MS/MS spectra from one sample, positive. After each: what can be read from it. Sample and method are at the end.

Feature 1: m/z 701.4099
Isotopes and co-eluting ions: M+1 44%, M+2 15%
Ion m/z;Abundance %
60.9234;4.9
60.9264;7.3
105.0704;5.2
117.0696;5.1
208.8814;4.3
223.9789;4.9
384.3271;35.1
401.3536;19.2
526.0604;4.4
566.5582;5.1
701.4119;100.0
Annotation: The ion is C42H63KO4P+. Another ion of the same compound would help confirm this. RT 635 s.

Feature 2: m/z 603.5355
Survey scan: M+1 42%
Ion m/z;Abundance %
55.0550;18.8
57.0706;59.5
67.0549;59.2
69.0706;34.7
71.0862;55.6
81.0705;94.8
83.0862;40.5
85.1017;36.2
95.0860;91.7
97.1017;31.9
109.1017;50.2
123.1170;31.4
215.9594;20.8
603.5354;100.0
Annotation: C39H71O4+; most likely C39H72O5 as [M+H-H2O]+. No structure assigned. RT 666 s.
Assigned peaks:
- 55.0550: C4H7+
- 57.0706: C4H9+
- 67.0549: C5H7+
- 69.0706: C5H9+
- 71.0862: C5H11+
- 81.0705: C6H9+
- 83.0862: C6H11+
- 85.1017: C6H13+
- 95.0860: C7H11+
- 97.1017: C7H13+
- 109.1017: C8H13+
- 123.1170: C9H15+
- 603.5354: C39H71O4+ precursor

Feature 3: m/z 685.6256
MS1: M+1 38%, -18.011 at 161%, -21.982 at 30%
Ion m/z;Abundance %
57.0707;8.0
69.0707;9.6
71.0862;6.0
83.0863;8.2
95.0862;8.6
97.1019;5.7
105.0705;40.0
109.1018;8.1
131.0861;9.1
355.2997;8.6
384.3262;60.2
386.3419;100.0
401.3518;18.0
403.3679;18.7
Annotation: Tentative composition C44H81N2O3+. RT 708 s.
Assigned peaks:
- 57.0707: C4H9+
- 69.0707: C5H9+
- 71.0862: C5H11+
- 83.0863: C6H11+
- 95.0862: C7H11+
- 97.1019: C7H13+
- 105.0705: C8H9+
- 109.1018: C8H13+
- 131.0861: C10H11+
- 355.2997: C25H39O+
- 386.3419: C26H44NO+

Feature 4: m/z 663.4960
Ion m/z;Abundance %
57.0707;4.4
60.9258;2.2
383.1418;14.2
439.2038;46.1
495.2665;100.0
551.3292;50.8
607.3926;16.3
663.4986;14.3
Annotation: The ion is C41H68NaO5+. Another ion of the same compound would help confirm this. Much of the strong signal is not assigned to this ion. The spectrum may be mixed. RT 655 s.

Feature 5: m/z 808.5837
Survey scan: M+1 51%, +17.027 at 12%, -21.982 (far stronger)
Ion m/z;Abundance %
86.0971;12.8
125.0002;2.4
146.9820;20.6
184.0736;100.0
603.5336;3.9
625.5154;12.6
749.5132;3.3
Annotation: Tentative composition C44H84NNaO8P+. RT 655 s.
Assigned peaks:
- 86.0971: C5H12N+
- 146.9820: C2H5NaO4P+

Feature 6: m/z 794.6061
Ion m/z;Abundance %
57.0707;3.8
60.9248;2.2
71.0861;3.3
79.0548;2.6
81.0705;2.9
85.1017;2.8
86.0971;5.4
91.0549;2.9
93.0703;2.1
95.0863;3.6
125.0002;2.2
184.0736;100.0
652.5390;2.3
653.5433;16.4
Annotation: Likely the lipid PC O-38:5 (C46H84NO7P, [M+H]+). The spectrum may be mixed. RT 639 s.
Assigned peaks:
- 86.0971: C5H12N+
- 184.0736: C5H15NO4P+

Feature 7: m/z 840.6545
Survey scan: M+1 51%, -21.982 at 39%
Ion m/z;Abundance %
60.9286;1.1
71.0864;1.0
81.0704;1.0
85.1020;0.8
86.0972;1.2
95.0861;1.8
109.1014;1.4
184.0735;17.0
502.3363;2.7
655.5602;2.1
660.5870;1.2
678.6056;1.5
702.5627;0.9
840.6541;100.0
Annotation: Fragments with one fitting formula: 109.1014 C8H13+, 95.0861 C7H11+, 86.0972 C5H12N+, 81.0704 C6H9+, 71.0864 C5H11+. No confident formula. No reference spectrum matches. RT 713 s.

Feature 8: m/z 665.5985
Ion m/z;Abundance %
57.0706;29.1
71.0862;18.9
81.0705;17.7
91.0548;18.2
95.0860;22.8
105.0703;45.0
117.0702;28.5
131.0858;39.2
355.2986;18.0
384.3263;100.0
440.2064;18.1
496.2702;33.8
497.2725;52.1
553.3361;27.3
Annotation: Tentative composition C44H77N2O2+. The spectrum may be mixed. RT 663 s.
Structure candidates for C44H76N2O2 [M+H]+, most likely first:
- CCCCCCCCC=CCCCCCCCC(=O)NCc1cccc(CNC(=O)CCCCCCCC=CCCCCCCCC)c1, p=0.07
- CCCCCCCCC=CCCCCCCCC(=O)NCc1ccc(CNC(=O)CCCCCCCC=CCCCCCCCC)cc1, p=0.05
- not listed, p=0.88
Assigned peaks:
- 57.0706: C4H9+
- 71.0862: C5H11+
- 81.0705: C6H9+
- 91.0548: C7H7+
- 95.0860: C7H11+
- 105.0703: C8H9+
- 117.0702: C9H9+
- 131.0858: C10H11+
- 384.3263: C26H42NO+

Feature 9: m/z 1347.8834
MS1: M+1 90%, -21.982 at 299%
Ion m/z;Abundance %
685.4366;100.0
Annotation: The ion is C84H126NaO8P2+. Another ion of the same compound would help confirm this. Much of the strong signal is not assigned to this ion. RT 635 s.

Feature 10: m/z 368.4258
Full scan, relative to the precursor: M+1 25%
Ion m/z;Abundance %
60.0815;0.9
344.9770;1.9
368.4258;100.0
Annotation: Tentative composition C25H54N+. RT 676 s.

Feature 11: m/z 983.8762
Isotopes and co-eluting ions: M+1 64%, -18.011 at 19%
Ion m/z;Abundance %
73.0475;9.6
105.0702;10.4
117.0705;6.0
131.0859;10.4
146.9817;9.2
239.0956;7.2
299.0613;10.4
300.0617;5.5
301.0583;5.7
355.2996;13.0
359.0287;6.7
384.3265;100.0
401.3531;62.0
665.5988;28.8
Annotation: Fragments with one fitting formula: 131.0859 C10H11+, 117.0705 C9H9+, 105.0702 C8H9+. No confident formula. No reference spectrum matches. RT 657 s.

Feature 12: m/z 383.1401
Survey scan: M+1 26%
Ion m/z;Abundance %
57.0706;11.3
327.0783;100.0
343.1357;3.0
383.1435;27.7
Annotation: [M+H]+ of C22H23O4P; a weak lead is (2-tert-butylphenyl) diphenyl phosphate, CC(C)(C)c1ccccc1OP(=O)(Oc1ccccc1)Oc1ccccc1 or something close to it. RT 634 s.
Structure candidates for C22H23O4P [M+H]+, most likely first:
- (2-tert-butylphenyl) diphenyl phosphate, CC(C)(C)c1ccccc1OP(=O)(Oc1ccccc1)Oc1ccccc1, p=0.31
- (4-tert-butylphenyl) diphenyl phosphate, CC(C)(C)c1ccc(OP(=O)(Oc2ccccc2)Oc2ccccc2)cc1, p=0.22
- not listed, p=0.47
Assigned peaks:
- 57.0706: C4H9+
- 327.0783: C18H16O4P+ loss of C4H8
- 383.1435: C22H24O4P+ precursor

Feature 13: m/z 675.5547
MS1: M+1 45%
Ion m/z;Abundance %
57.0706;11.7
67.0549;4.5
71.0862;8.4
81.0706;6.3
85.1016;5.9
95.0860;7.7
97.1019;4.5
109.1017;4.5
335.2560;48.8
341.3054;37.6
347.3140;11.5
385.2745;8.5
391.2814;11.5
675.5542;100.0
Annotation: Fragments with one fitting formula: 109.1017 C8H13+, 97.1019 C7H13+, 95.0860 C7H11+, 85.1016 C6H13+, 81.0706 C6H9+, 71.0862 C5H11+, 67.0549 C5H7+, 57.0706 C4H9+. No confident formula. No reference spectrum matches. RT 701 s.

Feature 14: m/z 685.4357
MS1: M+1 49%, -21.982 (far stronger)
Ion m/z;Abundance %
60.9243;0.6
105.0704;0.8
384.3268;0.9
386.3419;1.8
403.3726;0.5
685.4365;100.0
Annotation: The ion is C42H63NaO4P+. Another ion of the same compound would help confirm this. RT 633 s.

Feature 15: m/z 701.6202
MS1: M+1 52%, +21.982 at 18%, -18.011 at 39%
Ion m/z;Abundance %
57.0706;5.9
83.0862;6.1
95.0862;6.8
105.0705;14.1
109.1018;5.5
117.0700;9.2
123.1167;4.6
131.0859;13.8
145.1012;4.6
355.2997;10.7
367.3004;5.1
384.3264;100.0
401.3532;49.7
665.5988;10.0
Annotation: Tentative composition C44H81N2O4+. RT 718 s.
Structure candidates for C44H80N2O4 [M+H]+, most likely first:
- CCCCCCC(O)CCCCCCCCCCC(=O)NCc1cccc(CNC(=O)CCCCCCCCCCC(O)CCCCCC)c1, p=0.32
- not listed, p=0.68
Assigned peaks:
- 57.0706: C4H9+
- 83.0862: C6H11+
- 95.0862: C7H11+
- 105.0705: C8H9+
- 109.1018: C8H13+
- 117.0700: C9H9+
- 123.1167: C9H15+
- 131.0859: C10H11+
- 145.1012: C11H13+
- 355.2997: C25H39O+
- 367.3004: C26H39O+
- 384.3264: C26H42NO+
- 401.3532: C26H45N2O+
- 665.5988: C44H77N2O2+ loss of 2 H2O

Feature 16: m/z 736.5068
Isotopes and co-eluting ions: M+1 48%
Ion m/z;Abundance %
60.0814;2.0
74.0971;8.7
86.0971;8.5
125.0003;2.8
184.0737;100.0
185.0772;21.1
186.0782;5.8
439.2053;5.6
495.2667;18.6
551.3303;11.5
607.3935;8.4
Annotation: Fragments with one fitting formula: 86.0971 C5H12N+, 74.0971 C4H12N+. No confident formula. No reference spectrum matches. RT 635 s.

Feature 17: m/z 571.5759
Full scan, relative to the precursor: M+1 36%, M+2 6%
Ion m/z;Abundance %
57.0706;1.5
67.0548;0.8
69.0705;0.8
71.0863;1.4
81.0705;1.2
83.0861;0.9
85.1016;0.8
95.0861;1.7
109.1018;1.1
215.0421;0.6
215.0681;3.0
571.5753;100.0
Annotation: Fragments with one fitting formula: 109.1018 C8H13+, 95.0861 C7H11+, 85.1016 C6H13+, 83.0861 C6H11+, 81.0705 C6H9+, 71.0863 C5H11+, 69.0705 C5H9+, 67.0548 C5H7+, 57.0706 C4H9+. No confident formula. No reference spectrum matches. RT 704 s.

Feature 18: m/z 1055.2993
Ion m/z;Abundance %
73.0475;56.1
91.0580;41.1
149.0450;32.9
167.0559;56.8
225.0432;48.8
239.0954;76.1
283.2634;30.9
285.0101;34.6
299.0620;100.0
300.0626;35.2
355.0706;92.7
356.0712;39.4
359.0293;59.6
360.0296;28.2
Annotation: No confident formula. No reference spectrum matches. RT 693 s.

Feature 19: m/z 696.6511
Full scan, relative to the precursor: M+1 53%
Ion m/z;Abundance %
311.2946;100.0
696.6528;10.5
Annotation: Tentative composition C43H86NO5+. RT 667 s.
Structure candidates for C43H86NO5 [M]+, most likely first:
- 2-hydroxyethyl-methyl-bis(2-octadecanoyloxyethyl)azanium, CCCCCCCCCCCCCCCCCC(=O)OCC[N+](C)(CCO)CCOC(=O)CCCCCCCCCCCCCCCCC, p=0.36
- not listed, p=0.64
Assigned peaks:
- 311.2946: C20H39O2+
- 696.6528: C43H86NO5+ precursor

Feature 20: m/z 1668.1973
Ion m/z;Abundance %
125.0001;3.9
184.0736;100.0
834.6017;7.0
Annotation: [2M+H]+ of PC 40:6, C48H84NO8P. Another ion of the same compound would help confirm this. RT 625 s.
Assigned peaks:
- 184.0736: C5H15NO4P+

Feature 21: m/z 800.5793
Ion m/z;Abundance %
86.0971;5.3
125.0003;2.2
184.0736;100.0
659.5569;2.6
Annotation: Tentative composition C44H83NO9P+. Class: Glycerophospholipids. The spectrum may be mixed. RT 672 s.
Assigned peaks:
- 86.0971: C5H12N+
- 184.0736: C5H15NO4P+

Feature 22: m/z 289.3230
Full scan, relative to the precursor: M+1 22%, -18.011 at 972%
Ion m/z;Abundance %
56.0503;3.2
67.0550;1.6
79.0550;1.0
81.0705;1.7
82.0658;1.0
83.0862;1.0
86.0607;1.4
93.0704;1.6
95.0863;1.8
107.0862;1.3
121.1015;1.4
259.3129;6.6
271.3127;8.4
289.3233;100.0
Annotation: Precursor loses H2O to 271.3127, CH2O to 259.3129. Fragments with one fitting formula: 86.0607 C4H8NO+, 83.0862 C6H11+, 82.0658 C5H8N+, 81.0705 C6H9+, 79.0550 C6H7+, 67.0550 C5H7+, 56.0503 C3H6N+. No confident formula. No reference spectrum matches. RT 617 s.

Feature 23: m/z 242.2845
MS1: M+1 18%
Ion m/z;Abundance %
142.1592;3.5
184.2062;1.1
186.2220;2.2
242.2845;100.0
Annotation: [M]+ of C16H36N; probably Tetrabutylammonium, CCCC[N+](CCCC)(CCCC)CCCC or a near isomer. RT 674 s.
Structure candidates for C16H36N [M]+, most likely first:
- Tetrabutylammonium, CCCC[N+](CCCC)(CCCC)CCCC, p=0.48
- not listed, p=0.52
Assigned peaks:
- 142.1592: C9H20N+
- 184.2062: C12H26N+ loss of C4H10
- 186.2220: C12H28N+ loss of C4H8
- 242.2845: C16H36N+ precursor

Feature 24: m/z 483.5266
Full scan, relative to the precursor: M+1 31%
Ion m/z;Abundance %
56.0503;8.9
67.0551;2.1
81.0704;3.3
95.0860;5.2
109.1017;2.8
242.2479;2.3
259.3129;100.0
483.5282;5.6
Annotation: Fragments with one fitting formula: 95.0860 C7H11+, 56.0503 C3H6N+. No confident formula. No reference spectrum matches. RT 620 s.

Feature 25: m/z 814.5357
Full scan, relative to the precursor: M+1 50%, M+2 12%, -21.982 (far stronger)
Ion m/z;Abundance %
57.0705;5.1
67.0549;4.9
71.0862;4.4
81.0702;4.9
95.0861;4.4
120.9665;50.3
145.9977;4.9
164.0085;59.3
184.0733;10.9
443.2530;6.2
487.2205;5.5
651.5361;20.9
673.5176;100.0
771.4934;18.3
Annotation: The ion is C45H78NNaO8P+. RT 638 s.

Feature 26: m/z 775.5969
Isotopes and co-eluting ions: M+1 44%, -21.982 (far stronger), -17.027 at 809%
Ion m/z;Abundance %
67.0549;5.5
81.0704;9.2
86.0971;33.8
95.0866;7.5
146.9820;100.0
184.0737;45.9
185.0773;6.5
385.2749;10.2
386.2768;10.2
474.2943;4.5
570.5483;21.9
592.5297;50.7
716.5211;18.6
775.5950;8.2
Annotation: The ion is C42H84N2O8P+. Another ion of the same compound would help confirm this. RT 613 s.

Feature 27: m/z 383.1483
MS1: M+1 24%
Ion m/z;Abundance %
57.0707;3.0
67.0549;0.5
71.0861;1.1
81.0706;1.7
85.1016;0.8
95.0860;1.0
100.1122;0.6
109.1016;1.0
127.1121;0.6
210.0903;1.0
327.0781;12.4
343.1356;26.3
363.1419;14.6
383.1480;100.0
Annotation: Fragments with one fitting formula: 81.0706 C6H9+, 57.0707 C4H9+. No confident formula. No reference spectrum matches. RT 669 s.

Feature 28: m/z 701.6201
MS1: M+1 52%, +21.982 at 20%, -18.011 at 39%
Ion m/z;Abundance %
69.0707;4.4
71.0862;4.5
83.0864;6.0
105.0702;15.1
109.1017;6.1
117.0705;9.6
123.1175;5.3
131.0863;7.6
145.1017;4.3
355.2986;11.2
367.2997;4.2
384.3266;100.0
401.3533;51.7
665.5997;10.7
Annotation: Tentative composition C44H81N2O4+. RT 673 s.
Structure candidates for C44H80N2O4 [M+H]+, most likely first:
- CCCCCCC(O)CCCCCCCCCCC(=O)NCc1cccc(CNC(=O)CCCCCCCCCCC(O)CCCCCC)c1, p=0.32
- not listed, p=0.68
Assigned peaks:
- 69.0707: C5H9+
- 71.0862: C5H11+
- 83.0864: C6H11+
- 105.0702: C8H9+
- 109.1017: C8H13+
- 117.0705: C9H9+
- 123.1175: C9H15+
- 131.0863: C10H11+
- 145.1017: C11H13+
- 367.2997: C26H39O+
- 384.3266: C26H42NO+
- 401.3533: C26H45N2O+
- 665.5997: C44H77N2O2+ loss of 2 H2O

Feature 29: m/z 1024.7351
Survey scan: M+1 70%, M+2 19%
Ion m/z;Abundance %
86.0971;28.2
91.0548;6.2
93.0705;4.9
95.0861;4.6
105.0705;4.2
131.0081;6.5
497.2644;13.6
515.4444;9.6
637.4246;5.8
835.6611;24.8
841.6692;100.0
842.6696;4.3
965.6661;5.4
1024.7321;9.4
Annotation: Fragments with one fitting formula: 91.0548 C7H7+, 86.0971 C5H12N+. No confident formula. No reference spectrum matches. RT 696 s.

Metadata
Species: Danio rerio
Instrument: Thermo Q Exactive HF-X Orbitrap
Sample metadata: time: 4 weeks; method: reversed phase C18, positive/negative switching, lipidomics; genotype: tango2 mutant; material: muscle; chromatography: Reversed phase; ACQUITY UPLC BEH C18 (100 x 2.1mm,1.7um)
Data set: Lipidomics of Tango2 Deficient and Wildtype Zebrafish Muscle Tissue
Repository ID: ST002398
